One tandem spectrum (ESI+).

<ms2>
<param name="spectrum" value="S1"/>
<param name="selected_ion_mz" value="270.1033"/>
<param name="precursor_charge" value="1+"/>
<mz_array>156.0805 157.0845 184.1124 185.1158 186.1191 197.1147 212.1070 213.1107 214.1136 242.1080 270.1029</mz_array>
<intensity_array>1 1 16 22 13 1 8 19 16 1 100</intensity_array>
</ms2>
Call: Best ion formula, uncertain: C16H14NO3+. The selected precursor is its M+2 isotope peak. It comes off at 392 s.

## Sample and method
Instrument: Q Exactive
Run type: pooled QC
Dataset: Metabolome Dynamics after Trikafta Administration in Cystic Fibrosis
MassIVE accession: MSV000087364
